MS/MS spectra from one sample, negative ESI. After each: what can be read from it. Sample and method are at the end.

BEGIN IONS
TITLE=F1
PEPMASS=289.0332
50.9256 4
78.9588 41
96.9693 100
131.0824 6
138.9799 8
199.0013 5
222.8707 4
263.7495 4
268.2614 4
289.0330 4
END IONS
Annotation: Tentatively Sedoheptulose 7-phosphate, O=C(CO)C(O)C(O)C(O)C(O)COP(=O)(O)O (C7H15O10P, [M-H]-). Estimated probability 0.54. Elutes at 0.8 min. Energy setting: 35.
Structure candidates for C7H15O10P [M-H]-, most likely first: Sedoheptulose 7-phosphate, O=C(CO)C(O)C(O)C(O)C(O)COP(=O)(O)O: 0.54 | O=P(O)(O)OCC1OC(O)(CO)C(O)C(O)C1O: 0.05 | not listed: 0.41
Peaks: m/z 78.9588 O3P- | m/z 96.9693 H2O4P- | m/z 138.9799 C2H4O5P- | m/z 199.0013 C4H8O7P- loss of C3H6O3 | m/z 289.0330 C7H14O10P- precursor

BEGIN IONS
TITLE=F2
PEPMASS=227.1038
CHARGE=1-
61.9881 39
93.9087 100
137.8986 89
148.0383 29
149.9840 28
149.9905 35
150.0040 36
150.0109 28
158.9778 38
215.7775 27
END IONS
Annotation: Best ion formula, uncertain: C10H15N2O4-. This ion alone may not settle the call. Some main peaks are unassigned, so the spectrum may be mixed. Elutes at 1.1 min. Energy setting: 35.

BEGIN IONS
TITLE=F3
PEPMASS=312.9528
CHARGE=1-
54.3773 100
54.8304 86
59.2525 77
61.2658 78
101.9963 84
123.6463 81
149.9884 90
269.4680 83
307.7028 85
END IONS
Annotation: Reads as inorganic or metal-containing ion. A better scan would help confirm this. Estimated probability 0.78. Elutes at 1.5 min. Energy setting: 35.

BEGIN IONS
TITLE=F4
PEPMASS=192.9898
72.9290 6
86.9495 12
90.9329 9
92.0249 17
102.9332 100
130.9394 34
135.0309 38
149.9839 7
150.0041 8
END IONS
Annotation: Reads as inorganic or metal-containing ion. Estimated probability 0.80. The spectrum may be mixed. Elutes at 1.8 min. Energy setting: 35.

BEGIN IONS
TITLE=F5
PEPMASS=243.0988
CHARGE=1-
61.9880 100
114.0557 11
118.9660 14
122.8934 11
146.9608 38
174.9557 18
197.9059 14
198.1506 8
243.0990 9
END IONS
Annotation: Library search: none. No confident formula. Mass differences fit C5H7NO3 to 114.0557. Elutes at 1.9 min. Energy setting: 35.

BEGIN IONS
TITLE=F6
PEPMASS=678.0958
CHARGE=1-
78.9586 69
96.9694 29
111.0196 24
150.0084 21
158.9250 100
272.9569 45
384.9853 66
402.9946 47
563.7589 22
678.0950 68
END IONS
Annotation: The ion is C20H30N3O19P2-. Likely class: Pyrimidine nucleotides. Estimated probability 1.00. Elutes at 2.5 min. Energy setting: 35.
Peaks: m/z 78.9586 O3P- | m/z 96.9694 H2O4P- | m/z 111.0196 C4H3N2O2- | m/z 678.0950 C20H30N3O19P2- precursor

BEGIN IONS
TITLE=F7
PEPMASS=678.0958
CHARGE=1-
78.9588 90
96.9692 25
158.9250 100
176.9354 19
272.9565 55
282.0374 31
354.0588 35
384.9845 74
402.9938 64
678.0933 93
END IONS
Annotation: The ion is C20H30N3O19P2-. Estimated probability 1.00. Elutes at 3.8 min. Energy setting: 35.
Peaks: m/z 78.9588 O3P- | m/z 96.9692 H2O4P- | m/z 272.9565 C5H7O9P2- | m/z 282.0374 C8H13NO8P- | m/z 354.0588 C11H17NO10P- | m/z 678.0933 C20H30N3O19P2- precursor

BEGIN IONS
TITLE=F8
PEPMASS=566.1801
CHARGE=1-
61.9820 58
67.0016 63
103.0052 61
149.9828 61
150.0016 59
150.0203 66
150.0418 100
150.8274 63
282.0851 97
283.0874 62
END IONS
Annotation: The ion is C20H25N10O10-. The selected precursor is its M+1 isotope peak. Elutes at 4.0 min. Energy setting: 35.

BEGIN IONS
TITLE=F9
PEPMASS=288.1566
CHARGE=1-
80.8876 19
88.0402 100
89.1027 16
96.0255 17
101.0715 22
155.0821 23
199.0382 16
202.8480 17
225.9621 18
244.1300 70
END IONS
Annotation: Best ion formula, uncertain: C12H22N3O5-. This spectrum alone may not be enough to confirm it. Estimated probability 0.83. Elutes at 4.2 min. Energy setting: 35.
Peaks: m/z 88.0402 C3H6NO2- | m/z 101.0715 C4H9N2O- | m/z 155.0821 C7H11N2O2- | m/z 244.1300 C10H18N3O4- loss of C2H4O

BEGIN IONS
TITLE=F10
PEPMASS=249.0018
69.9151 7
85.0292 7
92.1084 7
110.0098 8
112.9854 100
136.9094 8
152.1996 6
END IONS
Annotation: Reads as inorganic or metal-containing ion. A better scan would help confirm this. Estimated probability 0.78. The spectrum may be mixed. Elutes at 5.6 min. Energy setting: 35.

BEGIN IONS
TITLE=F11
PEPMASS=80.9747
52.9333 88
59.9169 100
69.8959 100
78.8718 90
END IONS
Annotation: Reads as inorganic or metal-containing ion. Estimated probability 0.65. Elutes at 6.4 min. Energy setting: 35.

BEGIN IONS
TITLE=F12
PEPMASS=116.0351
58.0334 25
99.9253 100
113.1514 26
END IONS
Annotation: The ion is C4H6NO3-. A better scan would help confirm this. Some main peaks are unassigned, so the spectrum may be mixed. The spectrum may be mixed. Elutes at 7.6 min. Energy setting: 35.

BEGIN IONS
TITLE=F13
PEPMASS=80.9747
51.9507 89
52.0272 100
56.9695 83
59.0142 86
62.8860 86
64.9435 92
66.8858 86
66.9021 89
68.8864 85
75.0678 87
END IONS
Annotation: Reads as inorganic or metal-containing ion. Estimated probability 0.65. Elutes at 8.7 min. Energy setting: 35.

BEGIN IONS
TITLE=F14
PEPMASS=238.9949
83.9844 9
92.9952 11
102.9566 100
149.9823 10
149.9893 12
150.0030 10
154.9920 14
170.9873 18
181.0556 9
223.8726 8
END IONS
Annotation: Reads as inorganic or metal-containing ion. Estimated probability 0.65. The spectrum may be mixed. Elutes at 8.8 min. Energy setting: 35.

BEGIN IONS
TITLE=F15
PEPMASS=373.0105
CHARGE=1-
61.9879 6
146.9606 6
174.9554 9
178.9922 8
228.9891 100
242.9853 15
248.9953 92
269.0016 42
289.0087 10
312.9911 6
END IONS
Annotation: Reads as metal adduct ion. Estimated probability 0.55. Elutes at 8.9 min. Energy setting: 35.

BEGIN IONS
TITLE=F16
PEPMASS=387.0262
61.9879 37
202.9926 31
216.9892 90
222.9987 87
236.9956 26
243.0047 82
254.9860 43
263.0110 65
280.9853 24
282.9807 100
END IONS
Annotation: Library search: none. No confident formula. Elutes at 8.9 min. Energy setting: 35.

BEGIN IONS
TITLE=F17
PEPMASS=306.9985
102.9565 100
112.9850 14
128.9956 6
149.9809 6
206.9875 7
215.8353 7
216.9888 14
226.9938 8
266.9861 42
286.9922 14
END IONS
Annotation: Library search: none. No confident formula. The spectrum may be mixed. Elutes at 9.1 min. Energy setting: 35.

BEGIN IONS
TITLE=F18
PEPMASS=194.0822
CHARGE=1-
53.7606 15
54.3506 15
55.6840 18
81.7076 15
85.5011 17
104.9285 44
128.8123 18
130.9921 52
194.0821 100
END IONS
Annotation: The ion is C10H12NO3-. A better scan would help confirm this. Some main peaks are unassigned, so the spectrum may be mixed. Elutes at 9.8 min. Energy setting: 35.

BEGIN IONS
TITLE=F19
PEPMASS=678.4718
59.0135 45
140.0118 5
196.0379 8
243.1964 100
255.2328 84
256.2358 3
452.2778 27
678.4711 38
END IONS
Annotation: A weak lead: PE 30:0;O, C35H70NO9P, [M-H]-. Estimated probability 0.68. Elutes at 10.4 min. Energy setting: 35.
Peaks: m/z 59.0135 C2H3O2- | m/z 140.0118 C2H7NO4P- | m/z 196.0379 C5H11NO5P- | m/z 243.1964 C14H27O3- | m/z 255.2328 C16H31O2- | m/z 452.2778 C21H43NO7P- | m/z 678.4711 C35H69NO9P- precursor

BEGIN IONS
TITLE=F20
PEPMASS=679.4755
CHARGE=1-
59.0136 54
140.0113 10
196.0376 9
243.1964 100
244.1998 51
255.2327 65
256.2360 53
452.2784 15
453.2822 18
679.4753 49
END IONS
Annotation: A weak lead: PE 30:0;O, C35H70NO9P, [M-H]-. The selected precursor is its M+1 isotope peak. Estimated probability 0.64. Elutes at 10.5 min. Energy setting: 35.

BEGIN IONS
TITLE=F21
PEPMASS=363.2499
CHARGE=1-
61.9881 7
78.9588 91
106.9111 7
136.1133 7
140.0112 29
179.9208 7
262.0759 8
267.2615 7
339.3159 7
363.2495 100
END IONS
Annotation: The ion is C18H37NO4P-. The selected precursor is its M+1 isotope peak. Estimated probability 0.93. Elutes at 10.8 min. Energy setting: 35.

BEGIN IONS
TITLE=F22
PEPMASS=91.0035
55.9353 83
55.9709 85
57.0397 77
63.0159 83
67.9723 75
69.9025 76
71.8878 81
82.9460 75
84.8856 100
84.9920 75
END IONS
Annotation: Reads as inorganic or metal-containing ion. Estimated probability 0.65. Elutes at 11.1 min. Energy setting: 35.

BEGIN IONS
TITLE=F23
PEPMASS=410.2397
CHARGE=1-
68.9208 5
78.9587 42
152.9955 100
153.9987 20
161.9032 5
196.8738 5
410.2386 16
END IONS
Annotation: Probably LPA 16:0, C19H39O7P, as [M-H]-. The selected precursor is its M+1 isotope peak. Estimated probability 0.78. Elutes at 11.4 min. Energy setting: 35.

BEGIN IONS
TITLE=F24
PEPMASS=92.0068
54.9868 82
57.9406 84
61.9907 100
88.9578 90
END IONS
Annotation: Reads as inorganic or metal-containing ion. Estimated probability 0.65. Elutes at 11.6 min. Energy setting: 35.

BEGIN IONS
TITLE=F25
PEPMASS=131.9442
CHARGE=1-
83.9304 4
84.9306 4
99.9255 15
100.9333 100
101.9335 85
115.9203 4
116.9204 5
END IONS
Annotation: Reads as inorganic or metal-containing ion. Estimated probability 0.80. Elutes at 11.7 min. Energy setting: 35.

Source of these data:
Sample origin: Vibrio cholerae
Mass spectrometer: Thermo Fusion Orbitrap
Strain: N16961 background
Material: bacterial cells
Method: rp neg
Run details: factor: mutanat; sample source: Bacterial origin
Title: (p)ppGpp and DksA play crucial role in reducing the efficacy of -lactam antibiotics by modulating bacterial membrane permeability
